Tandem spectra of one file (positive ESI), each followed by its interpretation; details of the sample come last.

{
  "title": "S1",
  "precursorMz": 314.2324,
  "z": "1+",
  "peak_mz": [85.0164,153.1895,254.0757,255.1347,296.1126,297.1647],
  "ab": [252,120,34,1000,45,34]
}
Tentative composition C17H32NO4+. A better scan would help confirm this. Some main peaks are unassigned, so the spectrum may be mixed. Eluted at 194 s.

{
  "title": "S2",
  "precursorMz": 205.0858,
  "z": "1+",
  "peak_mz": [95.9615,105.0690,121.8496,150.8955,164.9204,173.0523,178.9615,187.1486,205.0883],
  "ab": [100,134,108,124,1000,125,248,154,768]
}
Tentative composition C12H13O3+. A better scan would help confirm this. Eluted at 206 s.

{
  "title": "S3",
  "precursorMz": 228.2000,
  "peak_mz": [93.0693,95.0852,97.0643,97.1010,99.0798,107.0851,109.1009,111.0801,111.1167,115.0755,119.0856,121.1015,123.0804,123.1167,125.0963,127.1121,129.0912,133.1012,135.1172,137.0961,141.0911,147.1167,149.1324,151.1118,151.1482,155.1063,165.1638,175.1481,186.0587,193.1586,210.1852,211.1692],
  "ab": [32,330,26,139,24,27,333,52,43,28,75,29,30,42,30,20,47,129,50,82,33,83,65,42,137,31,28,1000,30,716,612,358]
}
No confident match or formula. Eluted at 208 s.

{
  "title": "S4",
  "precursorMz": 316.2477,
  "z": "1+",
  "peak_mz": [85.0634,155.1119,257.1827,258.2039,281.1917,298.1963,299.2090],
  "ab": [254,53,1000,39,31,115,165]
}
Tentative composition C17H34NO4+. A better scan would help confirm this. Some main peaks are unassigned, so the spectrum may be mixed. Eluted at 213 s.

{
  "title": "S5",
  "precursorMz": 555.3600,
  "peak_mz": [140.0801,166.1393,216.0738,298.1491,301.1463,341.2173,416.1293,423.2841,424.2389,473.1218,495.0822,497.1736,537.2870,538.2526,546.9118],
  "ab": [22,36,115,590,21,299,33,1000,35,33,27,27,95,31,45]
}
Formula candidates: C27H52N2NaO8+, score 0.23. Eluted at 214 s.

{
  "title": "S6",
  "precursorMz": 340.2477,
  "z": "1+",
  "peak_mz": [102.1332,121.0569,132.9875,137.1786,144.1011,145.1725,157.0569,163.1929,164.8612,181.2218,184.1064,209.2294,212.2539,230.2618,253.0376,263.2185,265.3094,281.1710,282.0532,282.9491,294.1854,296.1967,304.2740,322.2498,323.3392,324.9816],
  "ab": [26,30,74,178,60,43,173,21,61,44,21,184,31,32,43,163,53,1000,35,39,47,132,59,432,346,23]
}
Tentative composition C19H34NO4+. Some main peaks are unassigned, so the spectrum may be mixed. Eluted at 216 s.

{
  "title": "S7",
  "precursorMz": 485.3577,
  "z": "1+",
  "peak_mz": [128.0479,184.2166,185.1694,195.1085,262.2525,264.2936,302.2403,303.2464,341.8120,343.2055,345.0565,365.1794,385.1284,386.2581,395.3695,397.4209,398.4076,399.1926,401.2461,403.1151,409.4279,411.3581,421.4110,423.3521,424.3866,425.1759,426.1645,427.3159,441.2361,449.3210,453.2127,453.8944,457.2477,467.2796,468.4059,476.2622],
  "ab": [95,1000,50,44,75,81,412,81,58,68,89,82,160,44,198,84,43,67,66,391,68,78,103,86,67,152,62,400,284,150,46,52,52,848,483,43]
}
Composition C26H49N2O6+; not identified further. A better scan would help confirm this. Some main peaks are unassigned, so the spectrum may be mixed. Eluted at 221 s.

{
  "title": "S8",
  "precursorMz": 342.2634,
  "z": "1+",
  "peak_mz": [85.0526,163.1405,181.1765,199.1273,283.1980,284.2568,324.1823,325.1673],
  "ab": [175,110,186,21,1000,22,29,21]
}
Tentative composition C19H36NO4+. A better scan would help confirm this. Some main peaks are unassigned, so the spectrum may be mixed. Eluted at 230 s.

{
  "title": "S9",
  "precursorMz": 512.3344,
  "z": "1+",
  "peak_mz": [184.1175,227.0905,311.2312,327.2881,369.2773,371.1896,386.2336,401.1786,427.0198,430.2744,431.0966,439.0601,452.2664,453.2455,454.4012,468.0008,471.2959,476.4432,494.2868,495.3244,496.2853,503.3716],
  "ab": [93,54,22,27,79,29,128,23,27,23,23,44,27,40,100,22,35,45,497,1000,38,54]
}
Tentative composition C24H51NO8P+. A better scan would help confirm this. Some main peaks are unassigned, so the spectrum may be mixed. Eluted at 233 s.

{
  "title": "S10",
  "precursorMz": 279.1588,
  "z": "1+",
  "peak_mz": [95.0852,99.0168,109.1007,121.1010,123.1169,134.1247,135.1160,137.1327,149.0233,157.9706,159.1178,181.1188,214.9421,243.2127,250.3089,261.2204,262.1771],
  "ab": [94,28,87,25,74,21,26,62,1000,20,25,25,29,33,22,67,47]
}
Ion C16H23O4+, likely [M+H]+ of C16H22O4; structure open. Likely class: Benzene and substituted derivatives. (p = 0.96). Eluted at 234 s.
Structure candidates for C16H22O4 [M+H]+, most likely first: Dibutyl phthalate, CCCCOC(=O)c1ccccc1C(=O)OCCCC 30%; Diisobutyl phthalate, CC(C)COC(=O)c1ccccc1C(=O)OCC(C)C 7%; MEHP, CCCCC(CC)COC(=O)c1ccccc1C(=O)O 5%; not listed 58%
Annotated peaks: m/z 95.0852 C7H11+ (C9H12O4 lost); m/z 109.1007 C8H13+ (C8H10O4 lost); m/z 123.1169 C9H15+ (C7H8O4 lost); m/z 137.1327 C10H17+ (C6H6O4 lost); m/z 149.0233 C8H5O3+ (C8H18O lost)

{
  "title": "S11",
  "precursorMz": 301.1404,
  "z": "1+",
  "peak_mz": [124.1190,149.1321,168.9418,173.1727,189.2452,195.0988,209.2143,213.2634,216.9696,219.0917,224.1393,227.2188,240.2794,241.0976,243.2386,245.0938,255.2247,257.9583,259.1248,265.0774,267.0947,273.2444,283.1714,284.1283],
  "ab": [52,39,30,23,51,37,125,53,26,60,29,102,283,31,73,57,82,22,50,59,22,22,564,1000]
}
Tentative composition C16H22NaO4+. A better scan would help confirm this. Some main peaks are unassigned, so the spectrum may be mixed. Eluted at 238 s.

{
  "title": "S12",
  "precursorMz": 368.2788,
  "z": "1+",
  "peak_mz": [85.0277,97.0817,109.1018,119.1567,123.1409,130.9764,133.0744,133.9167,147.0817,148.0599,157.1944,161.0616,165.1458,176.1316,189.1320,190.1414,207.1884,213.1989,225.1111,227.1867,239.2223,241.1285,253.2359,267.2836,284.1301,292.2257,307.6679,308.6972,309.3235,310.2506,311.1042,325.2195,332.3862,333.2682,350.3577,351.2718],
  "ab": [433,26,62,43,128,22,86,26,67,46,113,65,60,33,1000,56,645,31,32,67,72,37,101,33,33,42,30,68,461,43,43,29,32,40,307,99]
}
Tentative composition C21H38NO4+. Some main peaks are unassigned, so the spectrum may be mixed. Eluted at 242 s.

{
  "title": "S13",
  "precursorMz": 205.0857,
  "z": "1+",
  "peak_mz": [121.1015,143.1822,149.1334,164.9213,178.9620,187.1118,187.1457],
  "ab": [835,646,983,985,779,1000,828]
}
Tentative composition C12H13O3+. A better scan would help confirm this. Eluted at 243 s.

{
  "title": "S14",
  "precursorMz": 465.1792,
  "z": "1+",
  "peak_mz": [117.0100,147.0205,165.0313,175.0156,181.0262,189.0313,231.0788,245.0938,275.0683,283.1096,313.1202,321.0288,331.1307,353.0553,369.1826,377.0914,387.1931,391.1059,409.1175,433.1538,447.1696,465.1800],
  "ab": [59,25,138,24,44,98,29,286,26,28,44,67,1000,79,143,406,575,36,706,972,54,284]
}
Formula candidates: C20H35O8P2+, score 0.64. The first would be C20H34O8P2 as [M+H]+. Assuming C20H35O8P2+: fragments: 447.1696 C20H33O7P2+, 433.1538 C19H31O7P2+, 409.1175 C16H27O8P2+, 377.0914 C15H23O7P2+, 369.1826 C19H30O5P+, 353.0553 C12H19O8P2+, 321.0288 C11H15O7P2+, 313.1202 C15H22O5P+, 245.0938 C11H18O4P+, 189.0313 C7H10O4P+, 181.0262 C5H10O5P+, 165.0313 C5H10O4P+. Precursor loses CH4O to 433.1538, C4H8 to 409.1175. Eluted at 254 s.

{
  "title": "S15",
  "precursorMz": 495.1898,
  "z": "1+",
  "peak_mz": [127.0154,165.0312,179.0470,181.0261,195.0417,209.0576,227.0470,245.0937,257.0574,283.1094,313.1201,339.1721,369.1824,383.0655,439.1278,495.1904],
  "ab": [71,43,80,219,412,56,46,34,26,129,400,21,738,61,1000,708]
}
Formula candidates: C21H37O9P2+, score 0.82. The first would be C21H36O9P2 as [M+H]+. Assuming C21H37O9P2+: assigned ions: 439.1278 C17H29O9P2+, 383.0655 C13H21O9P2+, 369.1824 C19H30O5P+, 313.1201 C15H22O5P+, 283.1094 C14H20O4P+, 227.0470 C10H12O4P+, 209.0576 C7H14O5P+, 195.0417 C6H12O5P+, 181.0261 C5H10O5P+, 179.0470 C6H12O4P+, 165.0312 C5H10O4P+, 127.0154 C2H8O4P+. Precursor loses C4H8 to 439.1278. Eluted at 265 s.

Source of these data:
Source: Homo sapiens
Instrument: LTQ Velos ETD
Study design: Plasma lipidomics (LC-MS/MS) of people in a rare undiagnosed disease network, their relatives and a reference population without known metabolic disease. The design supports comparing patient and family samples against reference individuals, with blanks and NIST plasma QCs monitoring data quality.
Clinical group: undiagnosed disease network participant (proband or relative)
Material: blood plasma
Method: LC-MS/MS lipidomics positive mode
Title: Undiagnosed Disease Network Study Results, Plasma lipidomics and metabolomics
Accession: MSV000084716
